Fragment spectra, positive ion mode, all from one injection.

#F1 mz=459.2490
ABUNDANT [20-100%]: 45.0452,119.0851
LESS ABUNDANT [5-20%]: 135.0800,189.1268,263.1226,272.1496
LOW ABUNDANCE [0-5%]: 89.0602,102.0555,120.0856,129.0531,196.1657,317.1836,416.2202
Fragments with one fitting formula: 119.0851 C9H11+. Candidate ion formulas, none certain: C25H35N2O6+ 0.30. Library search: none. Eluted at 16.7 min.

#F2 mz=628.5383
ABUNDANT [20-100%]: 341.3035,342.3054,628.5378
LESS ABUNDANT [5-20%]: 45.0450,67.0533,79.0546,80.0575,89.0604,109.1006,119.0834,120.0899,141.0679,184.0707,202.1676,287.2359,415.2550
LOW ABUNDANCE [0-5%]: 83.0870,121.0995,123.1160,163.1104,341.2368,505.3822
Fragments with one fitting formula: 123.1160 C9H15+, 109.1006 C8H13+, 89.0604 C4H9O2+, 79.0546 C6H7+, 67.0533 C5H7+. Often a marker: 89.0604 (polyethylene glycol unit); isomers are possible. No formula scored well. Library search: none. Eluted at 17.0 min.

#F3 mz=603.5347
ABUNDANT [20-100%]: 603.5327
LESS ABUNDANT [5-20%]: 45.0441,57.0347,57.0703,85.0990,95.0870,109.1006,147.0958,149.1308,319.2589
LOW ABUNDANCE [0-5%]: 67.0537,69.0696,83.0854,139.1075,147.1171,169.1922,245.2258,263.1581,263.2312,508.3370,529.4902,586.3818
Best ion formula, uncertain: C39H71O4+. Eluted at 17.3 min.

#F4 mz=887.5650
ABUNDANT [20-100%]: 627.5350 [C41H71O4+]
LESS ABUNDANT [5-20%]: 269.2255 [C20H29+],341.3053 [C21H41O3+],343.2563,430.9069,583.3180,628.5375,629.0200,887.5741
LOW ABUNDANCE [0-5%]: 81.0678,259.2411 [C19H31+],342.3075,548.1489,548.8391,565.3056,627.3953,760.8080
C47H84O13P+; most likely C47H83O13P as [M+H]+. No structure assigned. A better scan would help confirm this. Eluted at 17.5 min.

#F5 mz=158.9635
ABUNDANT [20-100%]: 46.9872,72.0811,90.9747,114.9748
Likely inorganic or metal-containing ion. Eluted at 17.6 min.

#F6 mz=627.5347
ABUNDANT [20-100%]: 57.0708 [C4H9+],107.0863 [C8H11+],341.3046 [C21H41O3+],627.5323 [C41H71O4+ precursor]
LESS ABUNDANT [5-20%]: 43.0543 [C3H7+],45.0450,71.0856 [C5H11+],81.0699 [C6H9+],83.0850 [C6H11+],95.0866,109.1012 [C8H13+],111.0788,119.0850 [C9H11+],121.1009 [C9H13+],125.0948,137.1304,165.1639 [C12H21+],203.1780 [C15H23+],269.2292,342.3062,396.3138
LOW ABUNDANCE [0-5%]: 89.0618
Best ion formula, uncertain: C41H71O4+. Eluted at 16.7 min.

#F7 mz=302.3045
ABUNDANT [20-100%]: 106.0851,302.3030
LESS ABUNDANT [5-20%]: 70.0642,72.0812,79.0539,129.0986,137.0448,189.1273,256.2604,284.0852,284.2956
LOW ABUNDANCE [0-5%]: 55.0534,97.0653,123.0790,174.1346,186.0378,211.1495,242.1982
C18H40NO2+; most likely C18H39NO2 as [M+H]+. No structure assigned. Eluted at 17.0 min.

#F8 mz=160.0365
ABUNDANT [20-100%]: 56.0497 [C3H6N+],60.0806,72.0787,116.0464 [C6H7NNa+]
LOW ABUNDANCE [0-5%]: 117.9397
C7H7NNaO2+; most likely C7H7NO2 as [M+Na]+. No structure assigned. A better scan would help confirm this. Eluted at 17.6 min.
Structure candidates for C7H7NO2 [M+Na]+, most likely first: 6-methylpyridine-2-carboxylic acid, Cc1cccc(C(=O)O)n1, p=0.24; 3-Methylpicolinic acid, Cc1cccnc1C(=O)O, p=0.06; 4-methylpyridine-2-carboxylic acid, Cc1ccnc(C(=O)O)c1, p=0.03; something else, p=0.67

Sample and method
Organism or sample type: Homo sapiens
Mass spectrometer: 6545 Q-TOF LC/MS
Run details: dose: 5 uL injection
Data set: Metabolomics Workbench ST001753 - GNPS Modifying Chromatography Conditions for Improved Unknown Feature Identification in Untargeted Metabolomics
